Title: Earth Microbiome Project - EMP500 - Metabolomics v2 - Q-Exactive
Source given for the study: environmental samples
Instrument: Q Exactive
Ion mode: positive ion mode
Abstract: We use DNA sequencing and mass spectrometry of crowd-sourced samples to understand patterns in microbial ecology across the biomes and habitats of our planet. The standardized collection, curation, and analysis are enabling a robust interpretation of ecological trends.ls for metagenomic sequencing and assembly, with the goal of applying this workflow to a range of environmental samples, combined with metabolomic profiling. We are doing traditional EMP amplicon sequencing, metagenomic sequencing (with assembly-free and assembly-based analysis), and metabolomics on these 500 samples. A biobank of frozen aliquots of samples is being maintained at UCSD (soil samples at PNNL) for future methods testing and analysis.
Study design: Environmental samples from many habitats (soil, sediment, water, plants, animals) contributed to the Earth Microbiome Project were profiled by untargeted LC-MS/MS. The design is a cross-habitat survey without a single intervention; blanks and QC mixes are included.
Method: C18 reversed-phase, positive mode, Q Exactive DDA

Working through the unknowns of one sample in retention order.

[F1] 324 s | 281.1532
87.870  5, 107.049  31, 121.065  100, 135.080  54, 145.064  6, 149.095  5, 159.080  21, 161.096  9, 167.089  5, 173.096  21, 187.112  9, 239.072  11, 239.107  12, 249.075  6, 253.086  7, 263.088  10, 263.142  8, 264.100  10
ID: Candidate ion formulas, none certain: C19H21O2+, score 0.93. Top candidate: [M+H]+ of C19H20O2. Assuming C19H21O2+: peaks explained: 263.142 C19H19O+, 239.107 C16H15O2+, 187.112 C13H15O+, 173.096 C12H13O+, 161.096 C11H13O+, 159.080 C11H11O+, 149.095 C10H13O+, 145.064 C10H9O+, 135.080 C9H11O+, 121.065 C8H9O+, 107.049 C7H7O+. Neutral losses: C3H6 to 239.107.

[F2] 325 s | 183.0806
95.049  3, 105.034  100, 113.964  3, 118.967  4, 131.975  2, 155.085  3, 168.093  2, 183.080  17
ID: [M+H]+ of C13H10O, probably Benzophenone, O=C(c1ccccc1)c1ccccc1. Likely class: Benzene and substituted derivatives. (p = 0.88).
Fragment ions: m/z 183.080 C13H11O+ (precursor) | m/z 105.034 C7H5O+ benzoyl
Chance of each structure for C13H10O [M+H]+: Benzophenone, O=C(c1ccccc1)c1ccccc1 88% | something else 12%

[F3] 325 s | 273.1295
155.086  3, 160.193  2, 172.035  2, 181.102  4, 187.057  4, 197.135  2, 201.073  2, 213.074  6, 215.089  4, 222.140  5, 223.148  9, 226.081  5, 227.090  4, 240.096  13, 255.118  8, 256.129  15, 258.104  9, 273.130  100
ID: Neutral losses: H2O to 255.118. Small ions: 155.086 C12H11+.

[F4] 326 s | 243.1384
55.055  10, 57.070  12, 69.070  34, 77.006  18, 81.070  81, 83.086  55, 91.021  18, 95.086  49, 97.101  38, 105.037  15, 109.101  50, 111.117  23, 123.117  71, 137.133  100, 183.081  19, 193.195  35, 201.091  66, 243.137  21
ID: Ion formula probably C16H19O2+. (p = 0.84).
Fragment ions: m/z 243.137 C16H19O2+ (precursor) | m/z 201.091 C13H13O2+ | m/z 183.081 C13H11O+ | m/z 123.117 C9H15+ | m/z 111.117 C8H15+ | m/z 109.101 C8H13+ | m/z 97.101 C7H13+ | m/z 95.086 C7H11+ | m/z 83.086 C6H11+ | m/z 81.070 C6H9+ | m/z 69.070 C5H9+ | m/z 57.070 C4H9+ | m/z 55.055 C4H7+

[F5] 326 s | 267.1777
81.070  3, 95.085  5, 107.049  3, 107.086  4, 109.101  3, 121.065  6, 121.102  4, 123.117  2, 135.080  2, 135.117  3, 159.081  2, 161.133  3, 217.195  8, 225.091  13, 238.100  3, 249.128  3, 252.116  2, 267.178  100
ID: Small ions: 161.133 C12H17+, 135.117 C10H15+, 135.080 C9H11O+, 123.117 C9H15+, 121.102 C9H13+, 121.065 C8H9O+, 109.101 C8H13+, 107.086 C8H11+, 107.049 C7H7O+, 95.085 C7H11+, 81.070 C6H9+.

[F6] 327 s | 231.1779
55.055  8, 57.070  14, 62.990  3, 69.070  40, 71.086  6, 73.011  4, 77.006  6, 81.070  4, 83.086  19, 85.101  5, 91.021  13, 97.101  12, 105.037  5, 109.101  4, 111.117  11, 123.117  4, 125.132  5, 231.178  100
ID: C13H27OS+; most likely C13H26OS as [M+H]+. No structure assigned. (p = 0.76).
Fragment ions: m/z 231.178 C13H27OS+ (precursor) | m/z 125.132 C9H17+ | m/z 123.117 C9H15+ | m/z 111.117 C8H15+ | m/z 109.101 C8H13+ | m/z 105.037 C4H9OS+ | m/z 97.101 C7H13+ | m/z 91.021 C3H7OS+ | m/z 85.101 C6H13+ | m/z 83.086 C6H11+ | m/z 81.070 C6H9+ | m/z 77.006 C2H5OS+ | m/z 73.011 C3H5S+ | m/z 71.086 C5H11+ | m/z 69.070 C5H9+ | m/z 62.990 CH3OS+ | m/z 57.070 C4H9+ | m/z 55.055 C4H7+
Chance of each structure for C13H26OS [M+H]+: 1-sulfinyltridecane, CCCCCCCCCCCCC=S=O 11% | something else 89%

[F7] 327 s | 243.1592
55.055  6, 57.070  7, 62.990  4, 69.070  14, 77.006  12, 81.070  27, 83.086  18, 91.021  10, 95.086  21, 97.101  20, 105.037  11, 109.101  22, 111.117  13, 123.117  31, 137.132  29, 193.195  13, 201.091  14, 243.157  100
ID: Candidate ion formulas, none certain: C13H23O4+, score 0.45. Neutral losses: C5H8O4 to 111.117, C6H10O4 to 97.101. Small ions: 137.132 C10H17+, 123.117 C9H15+, 111.117 C8H15+, 109.101 C8H13+, 97.101 C7H13+, 95.086 C7H11+, 83.086 C6H11+, 81.070 C6H9+, 69.070 C5H9+.

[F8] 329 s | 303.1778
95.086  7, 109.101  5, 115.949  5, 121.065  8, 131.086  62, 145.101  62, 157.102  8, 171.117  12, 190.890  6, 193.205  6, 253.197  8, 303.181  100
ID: Candidate ion formulas, none certain: C19H27OS+, score 0.26; C13H28NaO6+, score 0.10. Small ions: 171.117 C13H15+, 145.101 C11H13+, 131.086 C10H11+, 121.065 C8H9O+, 109.101 C8H13+, 95.086 C7H11+.

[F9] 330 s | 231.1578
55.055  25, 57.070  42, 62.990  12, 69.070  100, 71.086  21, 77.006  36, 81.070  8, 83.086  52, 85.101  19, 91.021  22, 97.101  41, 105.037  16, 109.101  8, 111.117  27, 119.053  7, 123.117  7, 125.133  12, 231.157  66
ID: Small ions: 125.133 C9H17+, 123.117 C9H15+, 111.117 C8H15+, 109.101 C8H13+, 97.101 C7H13+, 85.101 C6H13+, 83.086 C6H11+, 81.070 C6H9+, 71.086 C5H11+, 69.070 C5H9+.

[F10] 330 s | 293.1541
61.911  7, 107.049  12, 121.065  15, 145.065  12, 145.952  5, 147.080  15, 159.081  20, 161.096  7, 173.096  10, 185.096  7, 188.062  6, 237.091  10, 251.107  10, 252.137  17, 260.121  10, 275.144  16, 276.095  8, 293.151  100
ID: The ion at 147.080 would be the monomer if this is a proton-bound dimer. Neutral losses: H2O to 275.144, C3H6 to 251.107, C4H8 to 237.091. Small ions: 161.096 C11H13O+, 147.080 C10H11O+, 121.065 C8H9O+, 107.049 C7H7O+.

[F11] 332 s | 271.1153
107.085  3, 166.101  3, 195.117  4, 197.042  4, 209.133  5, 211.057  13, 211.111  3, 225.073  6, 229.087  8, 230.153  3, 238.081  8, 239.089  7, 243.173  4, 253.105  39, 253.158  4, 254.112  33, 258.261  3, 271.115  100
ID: Candidate ion formulas, none certain: C17H19OS+, score 0.67. Assuming C17H19OS+: assigned ions: 253.105 C17H17S+, 239.089 C16H15S+, 225.073 C15H13S+, 211.057 C14H11S+, 209.133 C16H17+, 197.042 C13H9S+, 195.117 C15H15+, 107.085 C8H11+. Neutral losses: H2O to 253.105, CH4O to 239.089, C2H6O to 225.073.

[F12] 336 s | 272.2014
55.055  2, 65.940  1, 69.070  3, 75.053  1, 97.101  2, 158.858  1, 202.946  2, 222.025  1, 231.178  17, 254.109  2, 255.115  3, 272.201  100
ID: Ion formula C18H26NO+; adduct and structure open. This scan alone may not settle the call.

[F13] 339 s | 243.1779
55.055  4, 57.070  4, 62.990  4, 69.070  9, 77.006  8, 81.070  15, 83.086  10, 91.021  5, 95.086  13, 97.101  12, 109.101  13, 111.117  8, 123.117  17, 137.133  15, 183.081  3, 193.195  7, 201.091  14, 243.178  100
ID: C14H27OS+; most likely C14H26OS as [M+H]+. No structure assigned. (p = 0.76).
Fragment ions: m/z 243.178 C14H27OS+ (precursor) | m/z 193.195 C14H25+ | m/z 137.133 C10H17+ | m/z 123.117 C9H15+ | m/z 111.117 C8H15+ | m/z 109.101 C8H13+ | m/z 97.101 C7H13+ | m/z 95.086 C7H11+ | m/z 91.021 C3H7OS+ | m/z 83.086 C6H11+ | m/z 81.070 C6H9+ | m/z 77.006 C2H5OS+ | m/z 69.070 C5H9+ | m/z 62.990 CH3OS+ | m/z 57.070 C4H9+ | m/z 55.055 C4H7+

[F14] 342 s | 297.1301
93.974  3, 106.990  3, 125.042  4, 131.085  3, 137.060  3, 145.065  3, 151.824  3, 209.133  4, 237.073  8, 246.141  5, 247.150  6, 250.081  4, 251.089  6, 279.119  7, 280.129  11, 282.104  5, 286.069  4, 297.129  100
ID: Neutral losses: H2O to 279.119, C2H6O to 251.089.

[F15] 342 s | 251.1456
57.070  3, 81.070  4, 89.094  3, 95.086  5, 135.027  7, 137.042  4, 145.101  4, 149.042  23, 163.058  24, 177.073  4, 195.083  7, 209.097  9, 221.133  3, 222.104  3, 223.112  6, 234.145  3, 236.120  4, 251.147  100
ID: Neutral losses: C4H8 to 195.083, C6H10O5 to 89.094. Small ions: 145.101 C11H13+, 95.086 C7H11+, 81.070 C6H9+.

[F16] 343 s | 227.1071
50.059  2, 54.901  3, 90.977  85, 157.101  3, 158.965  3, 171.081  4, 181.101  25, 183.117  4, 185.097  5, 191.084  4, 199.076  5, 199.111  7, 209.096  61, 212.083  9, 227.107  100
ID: Ion formula C15H15O2+; adduct and structure open. (p = 0.96).
Fragment ions: m/z 227.107 C15H15O2+ (precursor) | m/z 212.083 C14H12O2+• | m/z 209.096 C15H13O+ | m/z 199.111 C14H15O+ | m/z 199.076 C13H11O2+ | m/z 185.097 C13H13O+ | m/z 183.117 C14H15+ | m/z 181.101 C14H13+ | m/z 171.081 C12H11O+

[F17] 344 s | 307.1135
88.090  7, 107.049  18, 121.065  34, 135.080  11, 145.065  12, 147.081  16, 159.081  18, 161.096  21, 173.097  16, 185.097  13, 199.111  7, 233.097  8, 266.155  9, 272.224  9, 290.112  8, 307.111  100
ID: Small ions: 145.065 C10H9O+, 121.065 C8H9O+, 107.049 C7H7O+.

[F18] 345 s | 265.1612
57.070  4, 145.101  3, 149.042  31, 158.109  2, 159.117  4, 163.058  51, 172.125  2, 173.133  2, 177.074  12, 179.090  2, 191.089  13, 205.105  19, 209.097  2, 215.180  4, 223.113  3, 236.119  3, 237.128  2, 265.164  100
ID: Ion formula probably C16H25OS+. (p = 0.89).
Fragment ions: m/z 265.164 C16H25OS+ (precursor) | m/z 215.180 C16H23+ | m/z 205.105 C13H17S+ | m/z 191.089 C12H15S+ | m/z 179.090 C11H15S+ | m/z 177.074 C11H13S+ | m/z 173.133 C13H17+ | m/z 163.058 C10H11S+ | m/z 159.117 C12H15+ | m/z 149.042 C9H9S+ | m/z 145.101 C11H13+ | m/z 57.070 C4H9+

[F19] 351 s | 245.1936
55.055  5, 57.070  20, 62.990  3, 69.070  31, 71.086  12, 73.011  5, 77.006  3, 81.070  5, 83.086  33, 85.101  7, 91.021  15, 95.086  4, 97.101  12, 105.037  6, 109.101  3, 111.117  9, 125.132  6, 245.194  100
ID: C14H29OS+; most likely C14H28OS as [M+H]+. No structure assigned. (p = 0.80).
Fragment ions: m/z 245.194 C14H29OS+ (precursor) | m/z 125.132 C9H17+ | m/z 111.117 C8H15+ | m/z 109.101 C8H13+ | m/z 105.037 C4H9OS+ | m/z 97.101 C7H13+ | m/z 95.086 C7H11+ | m/z 91.021 C3H7OS+ | m/z 85.101 C6H13+ | m/z 83.086 C6H11+ | m/z 81.070 C6H9+ | m/z 77.006 C2H5OS+ | m/z 73.011 C3H5S+ | m/z 71.086 C5H11+ | m/z 69.070 C5H9+ | m/z 62.990 CH3OS+ | m/z 57.070 C4H9+ | m/z 55.055 C4H7+

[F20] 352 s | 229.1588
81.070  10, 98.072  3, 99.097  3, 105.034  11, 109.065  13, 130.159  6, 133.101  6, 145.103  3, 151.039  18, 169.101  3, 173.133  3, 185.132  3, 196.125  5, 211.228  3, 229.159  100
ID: Ion formula probably C16H21O+. (p = 0.63).
Fragment ions: m/z 229.159 C16H21O+ (precursor) | m/z 196.125 C15H16+• | m/z 185.132 C14H17+ | m/z 173.133 C13H17+ | m/z 169.101 C13H13+ | m/z 133.101 C10H13+ | m/z 109.065 C7H9O+ | m/z 105.034 C7H5O+ | m/z 81.070 C6H9+

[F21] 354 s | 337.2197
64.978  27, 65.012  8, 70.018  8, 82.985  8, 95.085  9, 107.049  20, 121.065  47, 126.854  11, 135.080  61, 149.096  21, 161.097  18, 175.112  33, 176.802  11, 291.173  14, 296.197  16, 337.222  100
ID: Candidate ion formulas, none certain: C20H33O2S+, score 0.77. Assuming C20H33O2S+: main product ions: 175.112 C12H15O+, 161.097 C11H13O+, 149.096 C10H13O+, 135.080 C9H11O+, 121.065 C8H9O+, 107.049 C7H7O+, 95.085 C7H11+.

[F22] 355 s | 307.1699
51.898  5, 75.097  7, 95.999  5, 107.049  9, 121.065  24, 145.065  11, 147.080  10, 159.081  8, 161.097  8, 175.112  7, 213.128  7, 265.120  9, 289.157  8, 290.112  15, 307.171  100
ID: Small ions: 121.065 C8H9O+, 107.049 C7H7O+.

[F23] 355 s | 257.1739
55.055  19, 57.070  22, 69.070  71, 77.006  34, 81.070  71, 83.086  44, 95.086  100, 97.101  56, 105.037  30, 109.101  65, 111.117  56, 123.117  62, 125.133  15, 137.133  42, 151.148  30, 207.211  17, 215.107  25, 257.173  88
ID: Neutral losses: C5H8O4 to 125.133, C6H10O4 to 111.117. Small ions: 151.148 C11H19+, 137.133 C10H17+, 125.133 C9H17+, 123.117 C9H15+, 111.117 C8H15+, 109.101 C8H13+, 97.101 C7H13+, 95.086 C7H11+, 83.086 C6H11+, 81.070 C6H9+, 69.070 C5H9+.

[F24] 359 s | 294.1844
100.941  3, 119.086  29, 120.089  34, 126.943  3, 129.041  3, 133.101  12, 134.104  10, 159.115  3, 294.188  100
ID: Small ions: 133.101 C10H13+, 119.086 C9H11+.

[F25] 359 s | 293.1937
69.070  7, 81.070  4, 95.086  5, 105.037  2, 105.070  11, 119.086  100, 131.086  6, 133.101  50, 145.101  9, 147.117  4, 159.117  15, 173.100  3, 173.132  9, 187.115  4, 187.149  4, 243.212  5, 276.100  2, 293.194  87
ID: Ion formula probably C18H29OS+. (p = 0.51).
Fragment ions: m/z 293.194 C18H29OS+ (precursor) | m/z 243.212 C18H27+ | m/z 187.149 C14H19+ | m/z 187.115 C10H19OS+ | m/z 173.132 C13H17+ | m/z 159.117 C12H15+ | m/z 145.101 C11H13+ | m/z 133.101 C10H13+ | m/z 131.086 C10H11+ | m/z 119.086 C9H11+ | m/z 105.070 C8H9+ | m/z 95.086 C7H11+ | m/z 69.070 C5H9+
